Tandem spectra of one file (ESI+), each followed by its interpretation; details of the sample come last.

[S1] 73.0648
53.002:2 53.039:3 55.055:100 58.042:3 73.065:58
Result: Ion C4H9O+, likely [M+H]+ of C4H8O; structure open. Confidence 0.95. Elutes at 13.4 min.
Peaks: m/z 73.065 precursor; m/z 55.055 C4H7+ (H2O lost)
Structure candidates for C4H8O [M+H]+, most likely first: 47% Butanone, CCC(C)=O; 11% 2-methylpropanal, CC(C)C=O; 42% none of these

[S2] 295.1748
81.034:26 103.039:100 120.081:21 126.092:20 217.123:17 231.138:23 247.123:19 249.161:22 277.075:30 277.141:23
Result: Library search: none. No confident formula. Fragments with one fitting formula: 126.092 C7H12NO+, 120.081 C8H10N+, 103.039 C4H7O3+, 81.034 C5H5O+. Elutes at 13.4 min.

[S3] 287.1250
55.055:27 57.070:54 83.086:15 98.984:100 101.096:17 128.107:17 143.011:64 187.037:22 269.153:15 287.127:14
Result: Ion C10H24O7P+, likely [M+H]+ of C10H23O7P; structure open. Likely class: Organic phosphoric acids and derivatives. Confidence 0.80. Elutes at 13.4 min.
Peaks: m/z 287.127 precursor; m/z 187.037 C4H12O6P+ (C6H12O lost); m/z 143.011 C2H8O5P+ (C8H16O2 lost); m/z 101.096 C6H13O+ (C4H11O6P lost); m/z 98.984 H4O4P+ (C10H20O3 lost); m/z 83.086 C6H11+; m/z 57.070 C4H9+; m/z 55.055 C4H7+
Structure candidates for C10H23O7P [M+H]+, most likely first: 7% CCCCOCCOP(=O)(OCCO)OCCO (in silico); 4% CCCCOCCOP(=O)(O)OCCOCCO (in silico); 89% none of these

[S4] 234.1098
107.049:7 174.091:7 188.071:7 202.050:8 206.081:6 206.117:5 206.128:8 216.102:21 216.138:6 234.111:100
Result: The ion is C11H17NNaO3+. This ion alone may not settle the call. Elutes at 13.4 min.

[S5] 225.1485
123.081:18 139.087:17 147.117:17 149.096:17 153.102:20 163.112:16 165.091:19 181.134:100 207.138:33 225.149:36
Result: The ion is C13H21O3+. Confidence 0.98. Elutes at 13.5 min.
Peaks: m/z 225.149 precursor; m/z 207.138 C13H19O2+ (H2O lost); m/z 165.091 C10H13O2+ (C3H8O lost); m/z 163.112 C11H15O+ (C2H6O2 lost); m/z 149.096 C10H13O+ (C3H8O2 lost); m/z 147.117 C11H15+ (C2H6O3 lost); m/z 123.081 C8H11O+ (C5H10O2 lost)

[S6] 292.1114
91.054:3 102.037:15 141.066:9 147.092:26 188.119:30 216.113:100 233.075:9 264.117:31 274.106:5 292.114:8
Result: Ion C14H18N3O2S+, likely [M+H]+ of C14H17N3O2S; structure open. Confidence 0.73. Elutes at 13.5 min.
Peaks: m/z 292.114 precursor; m/z 264.117 C13H18N3OS+ (CO lost); m/z 233.075 C12H13N2OS+ (C2H5NO lost); m/z 216.113 C12H14N3O+ (C2H4OS lost); m/z 188.119 C11H14N3+ (C3H4O2S lost); m/z 147.092 C9H11N2+ (C5H7NO2S lost); m/z 141.066 C6H9N2O2+ (C8H9NS lost); m/z 102.037 C4H8NS+ (C10H10N2O2 lost)

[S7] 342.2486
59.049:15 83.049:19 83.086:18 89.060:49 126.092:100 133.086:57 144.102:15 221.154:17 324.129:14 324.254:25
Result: Ion formula probably C15H36NO7+. Likely class: Organooxygen compounds. This scan alone may not settle the call. Confidence 0.89. Elutes at 13.5 min.
Peaks: m/z 133.086 C6H13O3+; m/z 89.060 C4H9O2+; m/z 83.086 C6H11+; m/z 83.049 C5H7O+; m/z 59.049 C3H7O+

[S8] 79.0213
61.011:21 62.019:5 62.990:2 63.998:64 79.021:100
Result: [M+H]+ of C2H6OS: Dimethyl sulfoxide, C[S+](C)[O-]. Confidence 0.90. Elutes at 13.5 min.
Peaks: m/z 79.021 precursor; m/z 61.011 C2H5S+ (H2O lost)
Structure candidates for C2H6OS [M+H]+, most likely first: 90% Dimethyl sulfoxide, C[S+](C)[O-]; 10% none of these

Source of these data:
MS platform: Q Exactive HF
This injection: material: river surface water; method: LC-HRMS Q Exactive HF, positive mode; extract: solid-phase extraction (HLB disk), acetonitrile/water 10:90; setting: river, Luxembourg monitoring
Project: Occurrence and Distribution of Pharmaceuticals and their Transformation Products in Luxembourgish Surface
